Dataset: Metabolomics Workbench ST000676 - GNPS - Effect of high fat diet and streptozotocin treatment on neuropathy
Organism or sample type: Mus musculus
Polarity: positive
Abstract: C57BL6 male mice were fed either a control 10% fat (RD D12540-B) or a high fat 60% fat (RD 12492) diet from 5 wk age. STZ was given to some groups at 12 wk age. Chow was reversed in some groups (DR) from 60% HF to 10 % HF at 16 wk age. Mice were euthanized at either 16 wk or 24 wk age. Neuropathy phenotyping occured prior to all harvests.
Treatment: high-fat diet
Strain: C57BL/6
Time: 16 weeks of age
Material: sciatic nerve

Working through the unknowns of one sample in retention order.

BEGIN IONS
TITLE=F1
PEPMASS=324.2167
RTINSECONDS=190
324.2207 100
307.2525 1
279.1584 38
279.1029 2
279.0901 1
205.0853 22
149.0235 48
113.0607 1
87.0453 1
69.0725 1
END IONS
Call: Formula candidates: C18H30NO4+ 0.50. Under C18H30NO4+: main product ions: 279.1584 C16H23O4+, 149.0235 C8H5O3+. Losses from the precursor: C2H7N to 279.1584.

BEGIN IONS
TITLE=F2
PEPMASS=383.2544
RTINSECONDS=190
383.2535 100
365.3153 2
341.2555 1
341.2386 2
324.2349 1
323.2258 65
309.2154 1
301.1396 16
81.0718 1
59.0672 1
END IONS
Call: Ion formula probably C20H40KO4+. This ion alone may not settle the call.

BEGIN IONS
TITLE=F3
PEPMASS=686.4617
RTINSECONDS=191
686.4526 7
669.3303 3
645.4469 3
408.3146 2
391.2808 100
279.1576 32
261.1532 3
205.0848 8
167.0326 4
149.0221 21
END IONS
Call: Ion formula probably C40H64NO8+. This ion alone may not settle the call.

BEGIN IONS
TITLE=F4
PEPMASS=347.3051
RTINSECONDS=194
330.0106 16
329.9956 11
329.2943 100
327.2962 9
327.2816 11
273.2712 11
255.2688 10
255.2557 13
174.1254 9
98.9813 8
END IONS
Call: Formula candidates: C22H39N2O+ 0.93. The first would be C22H38N2O as [M+H]+. Under C22H39N2O+: main product ions: 329.2943 C22H37N2+, 255.2688 C17H35O+. Losses from the precursor: H2O to 329.2943.

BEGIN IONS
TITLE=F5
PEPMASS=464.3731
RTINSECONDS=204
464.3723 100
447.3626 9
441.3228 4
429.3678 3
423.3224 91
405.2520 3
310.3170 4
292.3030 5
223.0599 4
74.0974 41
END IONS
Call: Ion formula probably C28H50NO4+. A better scan would help confirm this.

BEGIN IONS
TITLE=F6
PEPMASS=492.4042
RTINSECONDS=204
492.4029 58 precursor
490.8010 2
457.3444 3
433.2873 4
433.2718 9
391.2867 6
163.0150 3
149.0218 4
102.1275 100 C6H16N+
101.1084 2
END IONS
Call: Ion formula probably C30H54NO4+. A better scan would help confirm this.

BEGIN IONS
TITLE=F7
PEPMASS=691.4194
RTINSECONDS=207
691.4150 42 precursor
413.2659 100
301.1393 34 C16H22NaO4+
END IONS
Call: Ion formula probably C40H60NaO8+. A better scan would help confirm this.

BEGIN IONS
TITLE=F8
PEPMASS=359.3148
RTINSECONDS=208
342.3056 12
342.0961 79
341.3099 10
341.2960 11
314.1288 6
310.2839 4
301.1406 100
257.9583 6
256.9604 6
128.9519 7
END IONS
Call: Ion formula probably C21H43O4+. This spectrum alone may not be enough to confirm it. Some main peaks are unassigned, so the spectrum may be mixed.

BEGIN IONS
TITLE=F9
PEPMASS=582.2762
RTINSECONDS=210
582.2791 33 precursor
565.2488 100 C29H43O7P2+ (loss of NH3)
509.1857 29 C25H35O7P2+ (loss of C4H11N)
453.1237 8 C21H27O7P2+ (loss of C8H19N)
397.0554 2
302.1462 2
301.1367 1
279.1133 6
223.0498 6 C4H17O6P2+
215.1406 3
END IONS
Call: Ion formula probably C29H46NO7P2+.

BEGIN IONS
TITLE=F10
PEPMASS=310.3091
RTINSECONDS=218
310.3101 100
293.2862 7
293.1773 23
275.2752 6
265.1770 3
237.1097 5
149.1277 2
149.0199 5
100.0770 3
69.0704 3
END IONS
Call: Ion formula probably C20H40NO+.

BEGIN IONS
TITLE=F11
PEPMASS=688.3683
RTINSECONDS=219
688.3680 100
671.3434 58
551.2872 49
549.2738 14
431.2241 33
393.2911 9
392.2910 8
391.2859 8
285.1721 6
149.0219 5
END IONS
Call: Losses from the precursor: NH3 to 671.3434.

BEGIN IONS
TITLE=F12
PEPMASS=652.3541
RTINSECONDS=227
652.3568 24 precursor
635.3253 100 C34H53O7P2+ (loss of NH3)
579.2628 13 C30H45O7P2+ (loss of C4H11N)
523.2197 2
523.1972 7 C26H37O7P2+ (loss of C8H19N)
467.1557 2
467.1326 3
271.2040 2
262.1104 2
223.0483 2
END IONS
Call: Ion formula probably C34H56NO7P2+.

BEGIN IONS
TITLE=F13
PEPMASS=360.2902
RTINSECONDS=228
360.2895 100 precursor
343.2704 8
343.1557 5
302.1446 5
301.1399 19
163.0746 24 C10H11O2+ (loss of C13H27N)
159.1175 5 C12H15+
145.1001 6 C11H13+
133.1005 5 C10H13+
131.0827 7
END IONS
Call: Ion formula probably C23H38NO2+.

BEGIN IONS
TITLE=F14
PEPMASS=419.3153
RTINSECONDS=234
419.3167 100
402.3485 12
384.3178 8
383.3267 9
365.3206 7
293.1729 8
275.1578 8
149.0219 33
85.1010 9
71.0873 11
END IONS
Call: Ion C26H43O4+, likely [M+H]+ of C26H42O4; structure open.

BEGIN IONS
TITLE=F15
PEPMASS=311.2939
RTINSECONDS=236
311.2918 100 precursor
294.2190 5
294.1805 9
239.2359 28 C16H31O+ (loss of C4H8O)
220.1317 8
97.1054 5
95.0844 9 C7H11+
83.0848 6 C6H11+
71.0849 7 C5H11+
57.0719 9
END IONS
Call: Ion formula probably C20H39O2+.

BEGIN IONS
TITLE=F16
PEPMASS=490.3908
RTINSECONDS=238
490.3925 100 precursor
473.2790 10
455.3499 1
318.1025 3
317.1074 5
149.0202 4
100.1121 39 C6H14N+
83.0919 2
83.0839 1
55.0557 1
END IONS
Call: Ion formula probably C30H52NO4+. A better scan would help confirm this.

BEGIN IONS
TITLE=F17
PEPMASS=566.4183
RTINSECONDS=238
566.4183 100 precursor
548.4205 3
548.3911 15
508.2648 3
394.4032 10 C26H52NO+ (loss of C3H9O6P)
369.3540 42
184.0693 13
176.0742 2
175.1470 2 C13H19+
147.1183 3
END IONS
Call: Tentatively the lipid LPC 21:0 (C29H60NO7P, [M+H]+). A better scan would help confirm this.

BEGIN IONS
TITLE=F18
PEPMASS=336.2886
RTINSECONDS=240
336.2902 100 precursor
319.2626 60 C21H35O2+ (loss of NH3)
287.2346 13
269.2262 10 C20H29+ (loss of CH9NO2)
245.2258 4 C18H29+ (loss of C3H9NO2)
235.1663 3
151.0961 6
133.1019 4 C10H13+
121.1008 6 C9H13+
119.0854 4 C9H11+
END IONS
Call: Probably FA 20:4 methyl ester, C21H34O2, as [M+NH4]+.

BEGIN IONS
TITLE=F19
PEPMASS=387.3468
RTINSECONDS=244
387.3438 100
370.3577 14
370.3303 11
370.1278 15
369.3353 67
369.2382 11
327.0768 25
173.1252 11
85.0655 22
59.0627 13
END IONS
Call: Ion C23H47O4+, likely [M+H]+ of C23H46O4; structure open.

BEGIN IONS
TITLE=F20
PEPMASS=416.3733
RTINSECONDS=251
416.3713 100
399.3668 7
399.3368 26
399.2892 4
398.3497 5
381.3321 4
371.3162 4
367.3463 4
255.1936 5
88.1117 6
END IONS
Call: Ion formula probably C24H50NO4+. A better scan would help confirm this.

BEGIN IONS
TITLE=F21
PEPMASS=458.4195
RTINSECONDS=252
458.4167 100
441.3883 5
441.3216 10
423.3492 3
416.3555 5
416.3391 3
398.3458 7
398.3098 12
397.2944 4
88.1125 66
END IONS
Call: Formula candidates: C27H56NO4+ 0.23. Small ions: 88.1125 C5H14N+.

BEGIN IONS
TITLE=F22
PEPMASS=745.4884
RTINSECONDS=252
745.4890 100 precursor
728.4621 16 C44H62N3O6+ (loss of NH3)
672.4003 3
219.1739 85 C15H23O+
203.1413 1
163.1114 4 C11H15O+
END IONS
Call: [M+NH4]+ of C44H61N3O6; best candidate, uncertain: CC(C)(C)c1cc(Cn2c(=O)n(Cc3cc(C(C)(C)C)c(O)c(C(C)(C)C)c3)c(=O)n(Cc3cc(C(C)(C)C)c(O)c(C(C)(C)C)c3)c2=O)ccc1O. Likely class: Benzene and substituted derivatives.
Chance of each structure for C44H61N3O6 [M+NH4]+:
- CC(C)(C)c1cc(Cn2c(=O)n(Cc3cc(C(C)(C)C)c(O)c(C(C)(C)C)c3)c(=O)n(Cc3cc(C(C)(C)C)c(O)c(C(C)(C)C)c3)c2=O)ccc1O (0.67)
- other (0.33)

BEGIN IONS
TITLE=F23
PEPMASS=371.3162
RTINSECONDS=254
371.3159 100 precursor
354.3407 5
268.9757 10
259.1912 23 C14H27O4+ (loss of C8H16)
241.1776 20
147.0635 20
129.0537 74 C6H9O3+
111.0435 21 C6H7O2+
101.0607 13 C5H9O2+
59.0626 11
END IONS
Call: Composition C22H43O4+; not identified further. A better scan would help confirm this.

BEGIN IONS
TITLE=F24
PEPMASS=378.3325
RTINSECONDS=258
378.3340 100 precursor
361.3196 1
361.2197 1
343.2282 1
279.0927 1
257.9678 2
256.9650 2
149.0220 1
100.1118 16 C6H14N+
83.0867 2
END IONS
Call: [M+Na]+ of C22H45NO2; a weak lead is 3-hydroxyheptadecanoyl amylamine, CCCCCCCCCCCCCCC(O)CC(=O)NCCCCC or something close to it. This ion alone may not settle the call.

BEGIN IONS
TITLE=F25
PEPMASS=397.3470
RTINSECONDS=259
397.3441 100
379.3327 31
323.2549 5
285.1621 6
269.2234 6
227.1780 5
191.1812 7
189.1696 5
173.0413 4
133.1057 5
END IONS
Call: Composition C28H45O+; not identified further.

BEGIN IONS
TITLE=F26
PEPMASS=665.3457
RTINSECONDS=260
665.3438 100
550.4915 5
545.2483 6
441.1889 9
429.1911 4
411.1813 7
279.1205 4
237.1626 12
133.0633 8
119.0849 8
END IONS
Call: Small ions: 119.0849 C9H11+.

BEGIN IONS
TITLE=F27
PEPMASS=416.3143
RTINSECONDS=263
416.3132 100 precursor
399.3432 59
343.2266 41 C22H31O3+ (loss of C4H11N)
287.1630 28 C18H23O3+ (loss of C8H19N)
255.1967 9 C15H27O3+ (loss of C11H15N)
247.2068 9 C17H27O+ (loss of C9H15NO2)
193.1217 11 C12H17O2+
191.1424 18 C13H19O+
135.0787 28
88.1129 14
END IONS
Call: Composition C26H42NO3+; not identified further. Likely class: Benzene and substituted derivatives.

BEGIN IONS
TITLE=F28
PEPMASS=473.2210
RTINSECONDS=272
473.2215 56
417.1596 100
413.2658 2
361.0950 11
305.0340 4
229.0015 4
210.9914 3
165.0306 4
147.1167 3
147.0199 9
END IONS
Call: Formula candidates: C23H39O6P2+ 0.27. Losses from the precursor: C4H8 to 417.1596.

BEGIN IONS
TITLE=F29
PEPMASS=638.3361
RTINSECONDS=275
638.3367 19 precursor
621.3095 100 C33H51O7P2+ (loss of NH3)
565.2479 23 C29H43O7P2+ (loss of C4H11N)
509.1852 25 C25H35O7P2+ (loss of C8H19N)
453.1226 7 C21H27O7P2+ (loss of C12H27N)
397.0601 1
335.1773 6
279.1141 4 C15H20O3P+
271.2049 3
223.0515 3
END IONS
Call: Ion formula probably C33H54NO7P2+.
Chance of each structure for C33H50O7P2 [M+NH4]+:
- CC(C)(C)c1ccc(OP2OCC3(CO2)COP(=O)(Oc2ccc(C(C)(C)C)cc2C(C)(C)C)OC3)c(C(C)(C)C)c1 (0.39)
- other (0.61)

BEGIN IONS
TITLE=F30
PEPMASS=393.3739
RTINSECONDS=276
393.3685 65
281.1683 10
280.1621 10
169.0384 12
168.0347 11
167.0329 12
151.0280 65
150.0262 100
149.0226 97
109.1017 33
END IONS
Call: Small ions: 109.1017 C8H13+.
